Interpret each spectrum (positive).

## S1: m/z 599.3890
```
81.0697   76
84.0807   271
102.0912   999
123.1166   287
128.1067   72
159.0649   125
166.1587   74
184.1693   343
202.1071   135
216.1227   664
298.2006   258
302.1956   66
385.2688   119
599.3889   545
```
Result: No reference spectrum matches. Ranked ion formulas (unconfirmed): C31H55N2O9+ (98% of fragment height). Under C31H55N2O9+: fragments: 385.2688 C20H37N2O5+, 302.1956 C15H28NO5+, 298.2006 C16H28NO4+, 216.1227 C10H18NO4+, 202.1071 C9H16NO4+, 184.1693 C11H22NO+, 166.1587 C11H20N+, 159.0649 C7H11O4+, 128.1067 C7H14NO+, 123.1166 C9H15+, 102.0912 C5H12NO+, 84.0807 C5H10N+, 81.0697 C6H9+. Retention 2.9 min.

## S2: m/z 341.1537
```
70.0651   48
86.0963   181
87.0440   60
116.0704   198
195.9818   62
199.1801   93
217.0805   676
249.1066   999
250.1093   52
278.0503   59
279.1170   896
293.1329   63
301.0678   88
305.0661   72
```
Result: Likely formula C11H22N6O5 ([M+Na]+, ion C11H22N6NaO5+). Retention 2.9 min.
Chance of each structure for C11H22N6O5 [M+Na]+: COCNc1nc(N(CO)COC)nc(N(CO)COC)n1 (20%); COCN(CO)c1nc(NCO)nc(N(COC)COC)n1 (17%); none of these (63%)
Peak formulas, by exact mass: 293.1329 C10H18N6NaO3+; 279.1170 C9H16N6NaO3+; 249.1066 C8H14N6NaO2+; 217.0805 C6H11N5O4+•; 116.0704 C5H10NO2+; 87.0440 C4H7O2+; 86.0963 C5H12N+; 70.0651 C4H8N+

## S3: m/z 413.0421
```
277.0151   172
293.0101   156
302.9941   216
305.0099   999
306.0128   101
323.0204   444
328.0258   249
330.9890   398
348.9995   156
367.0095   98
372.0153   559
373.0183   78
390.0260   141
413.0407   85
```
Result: Reads as iron adduct ion (FeC18H17N2O6+). Retention 3.0 min.

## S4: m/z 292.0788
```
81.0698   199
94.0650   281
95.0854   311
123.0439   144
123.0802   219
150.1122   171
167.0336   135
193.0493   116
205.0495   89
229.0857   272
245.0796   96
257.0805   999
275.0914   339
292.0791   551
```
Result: Best ion formula, uncertain: C12H15NNaO6+. Another ion of the same compound would help confirm this. Retention 2.9 min.

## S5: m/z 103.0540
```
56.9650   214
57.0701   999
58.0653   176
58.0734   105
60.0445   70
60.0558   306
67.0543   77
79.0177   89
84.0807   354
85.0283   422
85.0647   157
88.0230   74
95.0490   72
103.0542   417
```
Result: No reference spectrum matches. Formula: undetermined. Retention 2.9 min.

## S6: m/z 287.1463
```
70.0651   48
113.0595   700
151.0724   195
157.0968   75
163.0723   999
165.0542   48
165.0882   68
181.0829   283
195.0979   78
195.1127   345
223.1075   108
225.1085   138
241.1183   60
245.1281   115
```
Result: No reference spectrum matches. Formula: undetermined. Low-mass fragments fit 157.0968 C7H13N2O2+. Retention 2.9 min.

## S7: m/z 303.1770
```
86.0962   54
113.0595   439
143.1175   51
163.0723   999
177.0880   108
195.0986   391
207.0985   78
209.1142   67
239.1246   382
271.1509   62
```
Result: Best ion formula, uncertain: C11H23N6O4+. Retention 3.0 min.
Peak formulas, by exact mass: 271.1509 C10H19N6O3+; 239.1246 C9H15N6O2+; 209.1142 C8H13N6O+; 207.0985 C8H11N6O+; 163.0723 C6H7N6+; 143.1175 C7H15N2O+; 113.0595 C6H9O2+; 86.0962 C5H12N+

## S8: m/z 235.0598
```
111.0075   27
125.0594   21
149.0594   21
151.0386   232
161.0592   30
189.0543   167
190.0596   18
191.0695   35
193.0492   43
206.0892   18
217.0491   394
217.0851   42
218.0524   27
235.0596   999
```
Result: Likely formula C12H10O5 ([M+H]+, ion C12H11O5+). Retention 3.0 min.
Chance of each structure for C12H10O5 [M+H]+: 6-(2,4-dihydroxy-6-methylphenyl)-4-hydroxypyran-2-one, Cc1cc(O)cc(O)c1-c1cc(O)cc(=O)o1 (37%); 3-acetyl-4,7-dihydroxy-5-methylchromen-2-one, CC(=O)c1c(O)c2c(C)cc(O)cc2oc1=O (12%); 6-[(3,5-dihydroxyphenyl)methyl]-4-hydroxypyran-2-one, O=c1cc(O)cc(Cc2cc(O)cc(O)c2)o1 (3%); none of these (48%)
Peak formulas, by exact mass: 235.0596 C12H11O5+ (precursor); 217.0491 C12H9O4+; 193.0492 C10H9O4+; 191.0695 C11H11O3+; 189.0543 C11H9O3+; 161.0592 C10H9O2+; 151.0386 C8H7O3+; 149.0594 C9H9O2+; 111.0075 C5H3O3+

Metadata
Species: Alternaria
MS platform: Q Exactive
Sample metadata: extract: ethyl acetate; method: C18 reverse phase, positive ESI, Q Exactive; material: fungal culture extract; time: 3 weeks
Dataset: Chemical and Genetic Fungal Diversity
